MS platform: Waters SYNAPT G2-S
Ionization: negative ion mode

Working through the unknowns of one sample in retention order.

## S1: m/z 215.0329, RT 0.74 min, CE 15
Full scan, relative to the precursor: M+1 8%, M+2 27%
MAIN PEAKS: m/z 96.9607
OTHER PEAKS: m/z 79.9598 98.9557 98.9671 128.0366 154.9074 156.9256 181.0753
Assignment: Ion formula C6H12ClO6-; adduct and structure open. This ion alone may not settle the call. Some main peaks are unassigned, so the spectrum may be mixed.

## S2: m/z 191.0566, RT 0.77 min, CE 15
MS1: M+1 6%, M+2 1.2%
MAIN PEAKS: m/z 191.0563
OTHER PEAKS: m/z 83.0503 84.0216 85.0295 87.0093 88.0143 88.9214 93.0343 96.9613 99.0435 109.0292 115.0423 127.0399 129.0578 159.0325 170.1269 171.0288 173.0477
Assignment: Tentatively Quinic acid, O=C(O)C1(O)CC(O)C(O)C(O)C1 or a related isomer (C7H12O6, [M-H]-). Confidence 0.52.
Peaks:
m/z 83.0503 C5H7O- loss of C2H4O5
m/z 85.0295 C4H5O2- loss of C3H6O4
m/z 87.0093 C3H3O3- loss of C4H8O3
m/z 93.0343 C6H5O- loss of CH6O5
m/z 109.0292 C6H5O2- loss of CH6O4
m/z 127.0399 C6H7O3- loss of CH2O2 + H2O
m/z 191.0563 C7H11O6- (precursor)
Structure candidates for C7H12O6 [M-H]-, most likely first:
Quinic acid, O=C(O)C1(O)CC(O)C(O)C(O)C1, p=0.32
1,2,2,3-tetrahydroxycyclohexane-1-carboxylic acid, O=C(O)C1(O)CCCC(O)C1(O)O, p=0.09
bicyclo[3.1.1]heptane-1,2,3,4,5,6-hexol, OC1C(O)C2(O)CC(O)(C1O)C2O, p=0.08
none of these, p=0.51

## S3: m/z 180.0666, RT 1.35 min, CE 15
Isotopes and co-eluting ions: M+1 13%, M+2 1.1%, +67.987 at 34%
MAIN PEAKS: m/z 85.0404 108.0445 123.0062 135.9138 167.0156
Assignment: Ion formula C9H10NO3-; adduct and structure open. This scan alone may not settle the call. Some main peaks are unassigned, so the spectrum may be mixed.

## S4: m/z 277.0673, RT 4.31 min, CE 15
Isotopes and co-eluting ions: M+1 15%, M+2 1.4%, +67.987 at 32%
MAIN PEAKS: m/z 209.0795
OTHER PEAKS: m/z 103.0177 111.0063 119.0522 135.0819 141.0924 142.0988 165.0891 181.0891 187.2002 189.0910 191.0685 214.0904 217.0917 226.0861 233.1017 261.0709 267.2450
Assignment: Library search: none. Tentative formulas, best first: C9H13N2O8-, score 0.36.

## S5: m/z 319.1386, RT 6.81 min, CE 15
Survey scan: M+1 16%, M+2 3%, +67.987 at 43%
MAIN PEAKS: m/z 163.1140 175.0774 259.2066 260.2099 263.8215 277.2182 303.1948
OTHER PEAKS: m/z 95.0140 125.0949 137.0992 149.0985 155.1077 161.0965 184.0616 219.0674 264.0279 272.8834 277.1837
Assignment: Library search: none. Formula: undetermined.

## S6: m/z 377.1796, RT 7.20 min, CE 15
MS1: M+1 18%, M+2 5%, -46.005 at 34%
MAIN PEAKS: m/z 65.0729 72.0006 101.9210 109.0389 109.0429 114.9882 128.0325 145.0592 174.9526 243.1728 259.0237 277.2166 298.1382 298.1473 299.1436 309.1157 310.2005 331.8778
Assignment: Ion formula probably C17H29O9-. This ion alone may not settle the call. Some main peaks are unassigned, so the spectrum may be mixed.

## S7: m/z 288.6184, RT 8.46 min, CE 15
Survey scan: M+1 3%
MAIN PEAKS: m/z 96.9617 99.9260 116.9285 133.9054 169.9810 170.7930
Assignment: Reads as multiply charged ion. This ion alone may not settle the call. Confidence 0.90.

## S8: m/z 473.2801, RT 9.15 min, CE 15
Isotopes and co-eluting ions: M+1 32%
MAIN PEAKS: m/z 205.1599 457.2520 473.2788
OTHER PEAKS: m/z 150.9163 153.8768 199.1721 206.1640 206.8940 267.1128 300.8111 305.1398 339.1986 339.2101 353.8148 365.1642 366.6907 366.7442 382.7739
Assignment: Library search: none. Tentative formulas, best first: C30H37N2O3-, score 0.24.
